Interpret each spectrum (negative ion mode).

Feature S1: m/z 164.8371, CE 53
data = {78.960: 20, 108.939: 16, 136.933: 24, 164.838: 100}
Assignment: Likely inorganic or metal-containing ion. Observed at 1245 s.

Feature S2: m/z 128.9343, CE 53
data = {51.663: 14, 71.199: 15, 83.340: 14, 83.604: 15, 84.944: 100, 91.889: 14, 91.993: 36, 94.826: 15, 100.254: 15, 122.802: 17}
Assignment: Likely inorganic or metal-containing ion. This scan alone may not settle the call. The spectrum may be mixed. Observed at 1271 s.

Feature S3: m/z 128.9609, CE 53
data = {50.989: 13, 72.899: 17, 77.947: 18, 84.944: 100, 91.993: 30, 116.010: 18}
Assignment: Likely inorganic or metal-containing ion. This scan alone may not settle the call. The spectrum may be mixed. Observed at 1252 s.

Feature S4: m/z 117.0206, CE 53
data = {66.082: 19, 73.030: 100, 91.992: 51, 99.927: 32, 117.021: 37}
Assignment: Tentative composition C5HN4-. Another ion of the same compound would help confirm this. Observed at 1248 s.

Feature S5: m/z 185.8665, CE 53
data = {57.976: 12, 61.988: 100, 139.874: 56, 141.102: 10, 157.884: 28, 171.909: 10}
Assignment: Likely inorganic or metal-containing ion. This scan alone may not settle the call. Observed at 1268 s.

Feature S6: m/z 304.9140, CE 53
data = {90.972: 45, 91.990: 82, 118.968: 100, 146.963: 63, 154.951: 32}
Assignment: Likely inorganic or metal-containing ion. Observed at 1230 s.

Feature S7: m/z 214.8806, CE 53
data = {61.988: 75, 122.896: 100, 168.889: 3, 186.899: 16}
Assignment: Likely inorganic or metal-containing ion. Observed at 1267 s.

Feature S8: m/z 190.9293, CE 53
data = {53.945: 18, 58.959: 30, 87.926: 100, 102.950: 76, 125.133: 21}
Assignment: Likely inorganic or metal-containing ion. Observed at 1242 s.

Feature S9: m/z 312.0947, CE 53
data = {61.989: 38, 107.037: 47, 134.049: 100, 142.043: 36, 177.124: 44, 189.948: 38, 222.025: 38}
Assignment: Tentative composition C11H14N5O6-. Observed at 1229 s.
Peak assignments: m/z 107.037 C4H3N4- | m/z 134.049 C7H6N2O-•

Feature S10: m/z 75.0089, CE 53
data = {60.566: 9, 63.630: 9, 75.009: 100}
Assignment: The ion is C2H3O3-. This scan alone may not settle the call. Observed at 1258 s.

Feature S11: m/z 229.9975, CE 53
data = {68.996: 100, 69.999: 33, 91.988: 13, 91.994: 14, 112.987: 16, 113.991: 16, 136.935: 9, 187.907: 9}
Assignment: Tentative composition C4H3F6O4-. What was isolated is the M+1 isotope of that ion. Observed at 1245 s.

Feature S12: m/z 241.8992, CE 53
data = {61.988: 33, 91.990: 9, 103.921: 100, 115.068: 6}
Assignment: Likely inorganic or metal-containing ion. This scan alone may not settle the call. Observed at 1249 s.

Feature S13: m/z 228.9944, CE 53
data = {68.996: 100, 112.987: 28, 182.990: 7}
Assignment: Tentative composition C4H3F6O4-. Observed at 1264 s.
Peak assignments: m/z 68.996 CF3- | m/z 182.990 C3HF6O2-

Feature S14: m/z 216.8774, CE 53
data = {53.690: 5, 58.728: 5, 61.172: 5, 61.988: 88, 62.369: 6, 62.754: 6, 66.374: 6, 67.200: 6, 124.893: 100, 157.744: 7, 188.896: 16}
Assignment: Likely inorganic or metal-containing ion. Observed at 1252 s.

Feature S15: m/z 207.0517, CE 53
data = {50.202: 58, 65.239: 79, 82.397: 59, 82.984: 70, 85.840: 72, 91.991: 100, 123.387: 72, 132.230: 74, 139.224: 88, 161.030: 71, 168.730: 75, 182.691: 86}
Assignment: Tentative composition C7H11O7-. This scan alone may not settle the call. Much of the strong signal is not assigned to this ion. Observed at 1246 s.

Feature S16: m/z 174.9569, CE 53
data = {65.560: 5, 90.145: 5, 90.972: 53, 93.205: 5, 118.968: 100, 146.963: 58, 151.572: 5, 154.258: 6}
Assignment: Reads as calcium adduct ion (CaC3H3O6-). Observed at 1251 s.

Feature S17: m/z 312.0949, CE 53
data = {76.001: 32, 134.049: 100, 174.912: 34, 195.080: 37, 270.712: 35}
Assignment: [M+HCOO]- of C10H13N5O4; a weak lead is Adenosine, Nc1ncnc2c1ncn2C1OC(CO)C(O)C1O or something close to it. Much of the strong signal is not assigned to this ion. Observed at 1255 s.

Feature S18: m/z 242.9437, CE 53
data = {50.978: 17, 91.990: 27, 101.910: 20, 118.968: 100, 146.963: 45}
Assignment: Likely inorganic or metal-containing ion. Observed at 1248 s.

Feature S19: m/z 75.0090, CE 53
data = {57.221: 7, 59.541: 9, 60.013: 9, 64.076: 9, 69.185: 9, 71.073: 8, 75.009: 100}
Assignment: Tentative composition C2H3O3-. This scan alone may not settle the call. Observed at 1232 s.

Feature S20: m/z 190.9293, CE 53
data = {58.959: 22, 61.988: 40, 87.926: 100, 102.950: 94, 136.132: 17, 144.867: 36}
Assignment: Likely inorganic or metal-containing ion. Observed at 1268 s.

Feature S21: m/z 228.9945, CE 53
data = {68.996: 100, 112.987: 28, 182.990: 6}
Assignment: Tentative composition C4H3F6O4-. Observed at 1242 s.
Peak assignments: m/z 68.996 CF3- | m/z 182.990 C3HF6O2-

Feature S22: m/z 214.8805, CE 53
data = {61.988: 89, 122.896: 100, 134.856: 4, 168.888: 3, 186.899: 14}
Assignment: Likely inorganic or metal-containing ion. Observed at 1245 s.

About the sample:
Mass spectrometer: Thermo Q Exactive Orbitrap
Preparation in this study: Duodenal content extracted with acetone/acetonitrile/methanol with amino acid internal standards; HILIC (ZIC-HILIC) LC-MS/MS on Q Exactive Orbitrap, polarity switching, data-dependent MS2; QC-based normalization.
Run type: pooled QC
Run details: treatment group: Quality Control; material: Duodenum; chromatography: HILIC; Merck SeQuant ZIC-HILIC (150 x 2.1 mm, 5 µm); sample source: Quality Control
Title: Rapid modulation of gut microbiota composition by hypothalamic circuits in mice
